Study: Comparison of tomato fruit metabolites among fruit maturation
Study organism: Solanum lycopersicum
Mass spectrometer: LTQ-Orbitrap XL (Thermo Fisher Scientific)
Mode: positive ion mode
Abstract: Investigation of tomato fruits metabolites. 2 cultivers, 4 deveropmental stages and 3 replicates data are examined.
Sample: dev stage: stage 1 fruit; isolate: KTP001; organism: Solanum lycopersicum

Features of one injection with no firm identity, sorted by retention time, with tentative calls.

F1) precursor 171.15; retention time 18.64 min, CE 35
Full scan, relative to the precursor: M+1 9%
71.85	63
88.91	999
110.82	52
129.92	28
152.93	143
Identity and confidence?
Best ion formula, uncertain: C9H19N2O+. This spectrum alone may not be enough to confirm it.

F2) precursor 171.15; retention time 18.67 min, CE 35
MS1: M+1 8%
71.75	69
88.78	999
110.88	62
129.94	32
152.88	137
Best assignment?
Best ion formula, uncertain: C9H19N2O+. This spectrum alone may not be enough to confirm it.

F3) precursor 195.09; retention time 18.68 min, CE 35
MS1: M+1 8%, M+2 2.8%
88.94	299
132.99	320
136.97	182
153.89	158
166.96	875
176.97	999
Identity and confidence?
Best ion formula, uncertain: C8H11N4O2+. This spectrum alone may not be enough to confirm it.

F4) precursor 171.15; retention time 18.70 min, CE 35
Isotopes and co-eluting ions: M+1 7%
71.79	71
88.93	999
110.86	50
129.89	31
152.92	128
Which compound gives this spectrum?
Best ion formula, uncertain: C9H19N2O+. This spectrum alone may not be enough to confirm it.

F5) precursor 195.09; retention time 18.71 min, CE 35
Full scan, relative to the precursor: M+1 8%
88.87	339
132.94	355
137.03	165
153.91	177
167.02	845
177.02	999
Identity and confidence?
Best ion formula, uncertain: C8H11N4O2+. This spectrum alone may not be enough to confirm it.

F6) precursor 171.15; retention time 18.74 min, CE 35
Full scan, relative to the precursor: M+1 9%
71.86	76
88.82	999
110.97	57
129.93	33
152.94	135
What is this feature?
Best ion formula, uncertain: C9H19N2O+. This spectrum alone may not be enough to confirm it.

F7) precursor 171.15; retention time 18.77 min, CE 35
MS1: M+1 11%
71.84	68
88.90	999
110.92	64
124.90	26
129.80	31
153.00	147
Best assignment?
Best ion formula, uncertain: C9H19N2O+. This spectrum alone may not be enough to confirm it.

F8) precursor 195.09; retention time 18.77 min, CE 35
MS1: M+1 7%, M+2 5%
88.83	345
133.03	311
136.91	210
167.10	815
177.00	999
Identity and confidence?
Best ion formula, uncertain: C8H11N4O2+. This spectrum alone may not be enough to confirm it.

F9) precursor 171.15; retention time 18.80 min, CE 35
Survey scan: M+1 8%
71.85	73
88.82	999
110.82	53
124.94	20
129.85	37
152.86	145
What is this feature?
Best ion formula, uncertain: C9H19N2O+. This spectrum alone may not be enough to confirm it.

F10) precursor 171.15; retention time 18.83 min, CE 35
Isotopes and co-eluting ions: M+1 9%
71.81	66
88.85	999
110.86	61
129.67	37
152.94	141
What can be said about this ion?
Best ion formula, uncertain: C9H19N2O+. This spectrum alone may not be enough to confirm it.

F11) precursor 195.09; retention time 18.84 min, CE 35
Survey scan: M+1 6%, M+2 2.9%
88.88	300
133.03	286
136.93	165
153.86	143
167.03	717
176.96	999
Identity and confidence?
Best ion formula, uncertain: C8H11N4O2+. This spectrum alone may not be enough to confirm it.

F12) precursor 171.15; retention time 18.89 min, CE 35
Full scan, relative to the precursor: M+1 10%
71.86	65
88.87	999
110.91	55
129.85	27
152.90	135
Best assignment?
Best ion formula, uncertain: C9H19N2O+. This spectrum alone may not be enough to confirm it.

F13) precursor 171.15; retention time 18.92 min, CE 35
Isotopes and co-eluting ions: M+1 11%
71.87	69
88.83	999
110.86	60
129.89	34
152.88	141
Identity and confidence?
Best ion formula, uncertain: C9H19N2O+. This spectrum alone may not be enough to confirm it.

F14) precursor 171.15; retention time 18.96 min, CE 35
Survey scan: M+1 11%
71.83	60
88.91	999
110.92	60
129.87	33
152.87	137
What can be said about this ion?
Best ion formula, uncertain: C9H19N2O+. This spectrum alone may not be enough to confirm it.

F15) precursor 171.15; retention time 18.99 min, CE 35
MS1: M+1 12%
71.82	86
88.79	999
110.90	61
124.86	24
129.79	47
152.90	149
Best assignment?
Best ion formula, uncertain: C9H19N2O+. This spectrum alone may not be enough to confirm it.

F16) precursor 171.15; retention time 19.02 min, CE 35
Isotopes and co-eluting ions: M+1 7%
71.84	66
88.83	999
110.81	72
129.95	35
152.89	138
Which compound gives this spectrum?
Best ion formula, uncertain: C9H19N2O+. This spectrum alone may not be enough to confirm it.
